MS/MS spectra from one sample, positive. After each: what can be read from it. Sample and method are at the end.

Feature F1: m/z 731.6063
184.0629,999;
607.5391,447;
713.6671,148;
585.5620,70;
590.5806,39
Ion formula probably C41H84N2O6P+. Elutes at 1206 s.

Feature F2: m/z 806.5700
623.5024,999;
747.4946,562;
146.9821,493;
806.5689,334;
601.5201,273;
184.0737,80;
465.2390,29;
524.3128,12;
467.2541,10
Likely the lipid PC 36:3 (C44H82NO8P, [M+Na]+). (p = 0.84). Elutes at 1155 s.
Peak assignments: 806.5689 precursor | 747.4946 C41H73NaO8P+ (loss of C3H9N) | 601.5201 C39H69O4+ | 146.9821 C2H5NaO4P+

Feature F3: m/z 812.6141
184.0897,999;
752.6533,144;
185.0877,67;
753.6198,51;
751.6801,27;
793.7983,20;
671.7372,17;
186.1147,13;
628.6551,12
Ion formula probably C46H87NO8P+. This scan alone may not settle the call. Elutes at 1270 s.

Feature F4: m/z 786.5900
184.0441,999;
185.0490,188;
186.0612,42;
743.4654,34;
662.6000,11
Ion formula probably C44H83NO8P+. The selected precursor is its M+2 isotope peak. (p = 0.55). Elutes at 1197 s.

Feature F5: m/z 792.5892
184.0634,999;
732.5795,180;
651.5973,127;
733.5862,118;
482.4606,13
Ion formula probably C46H83NO7P+. Elutes at 1173 s.

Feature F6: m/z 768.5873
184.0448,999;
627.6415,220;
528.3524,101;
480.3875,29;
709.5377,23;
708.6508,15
Ion formula probably C44H83NO7P+. This scan alone may not settle the call. Elutes at 1235 s.

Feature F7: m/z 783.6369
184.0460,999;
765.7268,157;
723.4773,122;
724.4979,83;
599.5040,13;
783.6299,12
Ion formula probably C45H88N2O6P+. This scan alone may not settle the call. Elutes at 1246 s.

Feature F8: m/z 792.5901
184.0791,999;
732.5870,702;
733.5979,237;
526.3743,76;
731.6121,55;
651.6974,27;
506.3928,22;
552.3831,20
Ion formula probably C46H83NO7P+. Elutes at 1200 s.

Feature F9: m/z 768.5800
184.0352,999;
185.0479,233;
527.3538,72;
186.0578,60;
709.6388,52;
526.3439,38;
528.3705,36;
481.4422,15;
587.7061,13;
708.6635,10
Ion formula probably C44H81NO7P+. The selected precursor is its M+2 isotope peak. Elutes at 1192 s.

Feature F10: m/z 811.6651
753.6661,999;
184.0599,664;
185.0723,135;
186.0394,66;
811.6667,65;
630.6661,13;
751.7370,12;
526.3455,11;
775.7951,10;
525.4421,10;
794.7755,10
Tentatively the lipid SM 42:3;O2 (C47H91N2O6P, [M+H]+). This scan alone may not settle the call. (p = 0.64). Elutes at 1167 s.
Peak assignments: 811.6667 precursor | 753.6661 C45H90N2O4P+ (loss of C2H2O2)

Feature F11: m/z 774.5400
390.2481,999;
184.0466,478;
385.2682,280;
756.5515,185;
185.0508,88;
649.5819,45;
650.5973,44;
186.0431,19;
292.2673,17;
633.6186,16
Ion formula probably C45H77NO7P+. This scan alone may not settle the call. Elutes at 1199 s.

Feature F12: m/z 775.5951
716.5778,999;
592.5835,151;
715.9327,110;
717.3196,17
Ion formula probably C42H84N2O8P+. This scan alone may not settle the call. Elutes at 1168 s.

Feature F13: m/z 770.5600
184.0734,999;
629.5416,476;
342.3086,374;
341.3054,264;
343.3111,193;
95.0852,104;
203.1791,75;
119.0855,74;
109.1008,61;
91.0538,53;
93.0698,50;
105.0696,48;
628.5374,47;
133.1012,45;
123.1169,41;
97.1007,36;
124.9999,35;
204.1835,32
Precursor loses C2H8NO4P to 629.5416. Fragments with one fitting formula: 119.0855 C9H11+, 109.1008 C8H13+, 95.0852 C7H11+, 91.0538 C7H7+. No formula scored well. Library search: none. Elutes at 1268 s.

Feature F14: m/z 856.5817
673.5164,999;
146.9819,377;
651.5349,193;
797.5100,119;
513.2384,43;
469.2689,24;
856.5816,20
Tentatively the lipid PC 40:6 (C48H84NO8P, [M+Na]+). (p = 0.61). Elutes at 1222 s.
Peak assignments: 856.5816 precursor | 797.5100 C45H75NaO8P+ (loss of C3H9N) | 513.2384 C27H39NaO6P+ | 146.9819 C2H5NaO4P+

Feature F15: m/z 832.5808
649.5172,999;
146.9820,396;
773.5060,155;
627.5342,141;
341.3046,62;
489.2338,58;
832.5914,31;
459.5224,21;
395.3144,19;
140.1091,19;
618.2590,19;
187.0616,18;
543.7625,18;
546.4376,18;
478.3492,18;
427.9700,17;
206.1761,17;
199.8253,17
Tentatively the lipid PC 38:4 (C46H84NO8P, [M+Na]+). (p = 0.50). Elutes at 1245 s.
Peak assignments: 832.5914 precursor | 773.5060 C43H75NaO8P+ (loss of C3H9N) | 341.3046 C21H41O3+ | 146.9820 C2H5NaO4P+

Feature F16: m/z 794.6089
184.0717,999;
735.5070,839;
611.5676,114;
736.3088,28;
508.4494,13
Ion formula probably C46H85NO7P+. This scan alone may not settle the call. Elutes at 1205 s.

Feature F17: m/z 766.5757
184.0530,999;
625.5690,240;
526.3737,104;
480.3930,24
Ion formula probably C44H81NO7P+. Likely class: Glycerophospholipids. This scan alone may not settle the call. (p = 0.83). Elutes at 1182 s.
Peak assignments: 625.5690 C39H78O3P+

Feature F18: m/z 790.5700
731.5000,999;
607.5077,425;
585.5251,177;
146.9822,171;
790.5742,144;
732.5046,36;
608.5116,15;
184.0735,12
Ion C44H82NNaO7P+, likely [M+Na]+ of C44H82NO7P; structure open. (p = 0.77). Elutes at 1203 s.
Peak assignments: 790.5742 precursor | 731.5000 C41H73NaO7P+ (loss of C3H9N) | 585.5251 C39H69O3+ | 146.9822 C2H5NaO4P+

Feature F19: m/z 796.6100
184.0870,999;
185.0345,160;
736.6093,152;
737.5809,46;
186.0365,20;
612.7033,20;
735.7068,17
Ion formula probably C46H85NO7P+. The selected precursor is its M+2 isotope peak. (p = 0.64). Elutes at 1208 s.

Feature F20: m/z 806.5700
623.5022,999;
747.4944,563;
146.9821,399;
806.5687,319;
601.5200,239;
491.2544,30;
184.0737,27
Likely the lipid PC 36:3 (C44H82NO8P, [M+Na]+). (p = 0.83). Elutes at 1175 s.
Peak assignments: 806.5687 precursor | 747.4944 C41H73NaO8P+ (loss of C3H9N) | 146.9821 C2H5NaO4P+

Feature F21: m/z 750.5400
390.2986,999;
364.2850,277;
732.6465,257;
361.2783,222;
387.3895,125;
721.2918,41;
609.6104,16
Composition C43H77NO7P+; not identified further. This scan alone may not settle the call. Elutes at 1230 s.

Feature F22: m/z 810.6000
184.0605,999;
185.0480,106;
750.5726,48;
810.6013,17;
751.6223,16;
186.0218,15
Likely the lipid PC 38:4 (C46H84NO8P, [M+H]+). (p = 0.82). Elutes at 1181 s.
Peak assignments: 810.6013 precursor | 185.0480 C11H7NO2+• | 184.0605 C8H10NO4+

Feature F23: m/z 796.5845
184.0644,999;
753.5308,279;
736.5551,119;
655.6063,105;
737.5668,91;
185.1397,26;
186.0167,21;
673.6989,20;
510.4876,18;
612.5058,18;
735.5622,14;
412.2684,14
Ion formula probably C45H83NO8P+. Elutes at 1196 s.
Peak assignments: 753.5308 C42H76NO8P+•

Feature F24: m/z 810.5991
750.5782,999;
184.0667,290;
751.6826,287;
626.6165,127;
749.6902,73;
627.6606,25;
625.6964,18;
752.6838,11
Likely the lipid PC 38:4 (C46H84NO8P, [M+H]+). (p = 0.72). Elutes at 1258 s.
Peak assignments: 750.5782 C44H81NO6P+ (loss of C2H4O2)

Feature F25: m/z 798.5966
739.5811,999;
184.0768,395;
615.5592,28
Ion formula probably C45H85NO8P+. This scan alone may not settle the call. Elutes at 1239 s.

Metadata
Organism: Homo sapiens
Acquired on: LTQ Velos ETD
Preparation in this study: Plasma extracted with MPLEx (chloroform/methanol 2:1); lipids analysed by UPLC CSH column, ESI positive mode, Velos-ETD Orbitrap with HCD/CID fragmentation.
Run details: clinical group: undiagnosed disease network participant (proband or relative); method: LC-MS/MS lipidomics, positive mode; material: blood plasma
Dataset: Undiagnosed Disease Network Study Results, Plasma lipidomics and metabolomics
